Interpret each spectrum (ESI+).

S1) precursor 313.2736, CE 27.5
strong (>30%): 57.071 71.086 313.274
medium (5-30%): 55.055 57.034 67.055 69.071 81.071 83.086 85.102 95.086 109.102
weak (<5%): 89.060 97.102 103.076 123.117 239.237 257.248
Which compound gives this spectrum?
Main product ions: 71.086 C5H11+, 57.071 C4H9+. Likely the lipid MG 16:0 (C19H38O4, [M+H-H2O]+).

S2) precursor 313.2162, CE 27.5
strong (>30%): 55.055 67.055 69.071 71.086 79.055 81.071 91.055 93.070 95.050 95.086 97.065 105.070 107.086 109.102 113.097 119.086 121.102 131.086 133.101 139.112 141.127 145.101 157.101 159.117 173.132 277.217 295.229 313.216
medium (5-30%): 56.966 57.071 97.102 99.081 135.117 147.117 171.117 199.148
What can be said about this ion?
Main product ions: 107.086 C8H11+, 105.070 C8H9+, 95.086 C7H11+, 93.070 C7H9+, 81.071 C6H9+, 67.055 C5H7+. Composition C21H29O2+; not identified further.

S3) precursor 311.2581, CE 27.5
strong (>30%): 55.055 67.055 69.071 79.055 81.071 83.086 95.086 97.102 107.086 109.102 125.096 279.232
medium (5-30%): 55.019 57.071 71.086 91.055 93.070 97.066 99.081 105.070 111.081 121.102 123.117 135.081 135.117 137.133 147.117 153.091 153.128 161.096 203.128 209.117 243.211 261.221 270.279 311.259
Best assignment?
Mass differences fit CH4O to 279.232. Fragments: 279.232 C18H31O2+, 81.071 C6H9+. Tentatively the lipid FA 18:2;O methyl ester (C19H34O3, [M+H]+).

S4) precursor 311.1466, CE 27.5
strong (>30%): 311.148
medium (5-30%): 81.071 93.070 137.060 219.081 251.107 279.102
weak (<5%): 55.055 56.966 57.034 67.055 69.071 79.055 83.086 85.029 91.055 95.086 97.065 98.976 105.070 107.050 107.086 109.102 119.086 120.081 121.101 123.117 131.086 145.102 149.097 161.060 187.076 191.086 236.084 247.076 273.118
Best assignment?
By mass alone: 121.101 C9H13+, 120.081 C8H10N+, 105.070 C8H9+, 97.065 C6H9O+, 95.086 C7H11+, 93.070 C7H9+, 91.055 C7H7+, 81.071 C6H9+. Often a marker: 120.081 (phenylalanine immonium), 91.055 (benzyl or tropylium); isomers are possible. No confident formula. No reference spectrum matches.

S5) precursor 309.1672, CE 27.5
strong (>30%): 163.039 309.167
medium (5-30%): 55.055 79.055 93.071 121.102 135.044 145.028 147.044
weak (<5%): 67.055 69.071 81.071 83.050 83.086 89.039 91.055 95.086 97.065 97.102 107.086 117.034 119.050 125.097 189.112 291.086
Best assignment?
Tentative composition C15H26NaO5+. The call may need more than this one scan.

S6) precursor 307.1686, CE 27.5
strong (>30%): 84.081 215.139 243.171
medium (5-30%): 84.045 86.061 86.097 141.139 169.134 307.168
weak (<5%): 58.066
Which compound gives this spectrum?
Formula candidates: C13H27N2O4S+ (89% of fragment height). If right, neutral C13H26N2O4S, [M+H]+. If C13H27N2O4S+: assigned ions: 243.171 C12H23N2O3+, 215.139 C10H19N2O3+, 84.081 C5H10N+. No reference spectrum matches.

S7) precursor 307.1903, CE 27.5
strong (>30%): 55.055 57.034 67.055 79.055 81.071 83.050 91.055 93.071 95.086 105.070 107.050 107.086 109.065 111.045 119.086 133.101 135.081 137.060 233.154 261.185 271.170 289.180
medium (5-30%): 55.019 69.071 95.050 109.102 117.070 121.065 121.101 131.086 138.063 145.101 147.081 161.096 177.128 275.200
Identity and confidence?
Mass differences fit H2O to 289.180, 2 H2O to 271.170, CH2O2 to 261.185. Assigned ions: 289.180 C18H25O3+, 57.034 C3H5O+. Tentatively the lipid FA 18:5;O2 (C18H26O4, [M+H]+).

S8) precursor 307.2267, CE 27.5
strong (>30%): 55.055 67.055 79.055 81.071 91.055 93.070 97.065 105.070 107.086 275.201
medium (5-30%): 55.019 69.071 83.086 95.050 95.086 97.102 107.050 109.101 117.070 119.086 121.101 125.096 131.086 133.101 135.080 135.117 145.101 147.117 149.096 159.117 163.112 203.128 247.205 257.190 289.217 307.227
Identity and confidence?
Mass differences fit H2O to 289.217, CH4O to 275.201. Fragment formulas: 275.201 C18H27O2+, 107.086 C8H11+. Tentatively the lipid FA 18:4;O methyl ester (C19H30O3, [M+H]+).

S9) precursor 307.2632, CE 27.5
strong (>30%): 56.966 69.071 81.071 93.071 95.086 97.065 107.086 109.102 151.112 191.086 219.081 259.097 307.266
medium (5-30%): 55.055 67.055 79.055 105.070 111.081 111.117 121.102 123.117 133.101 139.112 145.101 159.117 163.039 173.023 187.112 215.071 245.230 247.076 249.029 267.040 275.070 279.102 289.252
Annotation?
Mass differences fit H2O to 289.252. By mass alone: 151.112 C10H15O+, 123.117 C9H15+, 109.102 C8H13+, 107.086 C8H11+, 105.070 C8H9+, 97.065 C6H9O+, 95.086 C7H11+, 93.071 C7H9+. No confident formula. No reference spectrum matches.

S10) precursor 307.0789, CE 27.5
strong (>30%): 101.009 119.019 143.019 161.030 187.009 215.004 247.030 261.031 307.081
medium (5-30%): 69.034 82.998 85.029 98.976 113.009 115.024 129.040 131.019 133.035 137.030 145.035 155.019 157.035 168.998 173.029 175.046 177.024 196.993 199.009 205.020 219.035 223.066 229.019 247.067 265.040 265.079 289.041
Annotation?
By mass alone: 85.029 C4H5O2+, 69.034 C4H5O+. No confident formula. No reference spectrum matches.

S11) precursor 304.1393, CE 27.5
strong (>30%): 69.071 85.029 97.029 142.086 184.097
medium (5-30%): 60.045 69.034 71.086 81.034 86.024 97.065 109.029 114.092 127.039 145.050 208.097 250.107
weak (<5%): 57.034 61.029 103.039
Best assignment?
Mass differences fit C6H10O5 to 142.086. Assigned ions: 184.097 C9H14NO3+, 142.086 C7H12NO2+. C13H22NO7+; most likely C13H21NO7 as [M+H]+. No structure assigned.

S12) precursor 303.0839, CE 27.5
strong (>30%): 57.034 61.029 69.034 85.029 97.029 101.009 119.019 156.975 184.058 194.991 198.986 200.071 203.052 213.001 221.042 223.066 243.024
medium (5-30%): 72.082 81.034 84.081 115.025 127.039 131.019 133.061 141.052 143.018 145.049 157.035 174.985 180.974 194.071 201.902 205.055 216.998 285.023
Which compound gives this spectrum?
By mass alone: 127.039 C6H7O3+, 97.029 C5H5O2+, 85.029 C4H5O2+, 84.081 C5H10N+, 81.034 C5H5O+, 69.034 C4H5O+. Often a marker: 84.081 (lysine or pipecolate immonium); isomers are possible. No confident formula. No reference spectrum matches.

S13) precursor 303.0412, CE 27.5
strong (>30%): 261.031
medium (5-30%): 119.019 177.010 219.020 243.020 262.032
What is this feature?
Mass differences fit C2H2O to 261.031, C2H4O2 to 243.020. Formula candidates: C11H13Cl2N4O2+ (64% of fragment height). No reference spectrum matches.

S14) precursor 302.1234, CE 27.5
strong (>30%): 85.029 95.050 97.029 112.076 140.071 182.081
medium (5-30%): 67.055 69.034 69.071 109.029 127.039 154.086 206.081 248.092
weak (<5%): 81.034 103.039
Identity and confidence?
Mass differences fit C6H10O5 to 140.071. Fragments: 182.081 C9H12NO3+, 140.071 C7H10NO2+, 112.076 C6H10NO+, 97.029 C5H5O2+, 95.050 C6H7O+, 85.029 C4H5O2+. C13H20NO7+; most likely C13H19NO7 as [M+H]+. No structure assigned.
Ranked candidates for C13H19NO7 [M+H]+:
CCC1=C(C)C(=O)N(C2OC(CO)C(O)C(O)C2O)C1=O 0.39
none of these 0.61

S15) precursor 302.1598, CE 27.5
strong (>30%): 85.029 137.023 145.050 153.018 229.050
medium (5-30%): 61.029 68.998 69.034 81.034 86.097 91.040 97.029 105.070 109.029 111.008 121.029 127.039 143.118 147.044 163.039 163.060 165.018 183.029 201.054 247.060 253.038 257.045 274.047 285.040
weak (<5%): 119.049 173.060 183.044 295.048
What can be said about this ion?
Main product ions: 153.018 C7H5O4+, 145.050 C6H9O4+, 85.029 C4H5O2+. [M+NH4]+ of C14H20O6; probably Phenylethyl 2-Glucoside, OCC1OC(OCCc2ccccc2)C(O)C(O)C1O or a near isomer.
Ranked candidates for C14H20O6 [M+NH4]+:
Phenylethyl 2-Glucoside, OCC1OC(OCCc2ccccc2)C(O)C(O)C1O 0.76
none of these 0.24

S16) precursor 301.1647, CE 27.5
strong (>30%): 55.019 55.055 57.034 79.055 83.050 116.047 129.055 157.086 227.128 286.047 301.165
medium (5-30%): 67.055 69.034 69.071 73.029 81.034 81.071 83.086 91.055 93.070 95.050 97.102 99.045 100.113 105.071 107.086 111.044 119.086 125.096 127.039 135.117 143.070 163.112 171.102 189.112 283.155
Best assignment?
Mass differences fit H2O to 283.155. Peaks explained: 227.128 C12H19O4+, 157.086 C8H13O3+, 129.055 C6H9O3+, 79.055 C6H7+, 57.034 C3H5O+, 55.055 C4H7+. C15H25O6+; most likely C15H24O6 as [M+H]+. No structure assigned.
Ranked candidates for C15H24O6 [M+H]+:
bis(oxiran-2-ylmethyl) nonanedioate, O=C(CCCCCCCC(=O)OCC1CO1)OCC1CO1 0.49
2-[[2,3-bis(oxiran-2-ylmethoxy)cyclohexyl]oxymethyl]oxirane, C1CC(OCC2CO2)C(OCC2CO2)C(OCC2CO2)C1 0.05
none of these 0.46

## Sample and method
Species named by the depositors: Gardenia jasminoides
MS platform: Q Exactive
Dataset: Reference metabolome of Gardenia jasminoides, several tissues, redundant spectra removed
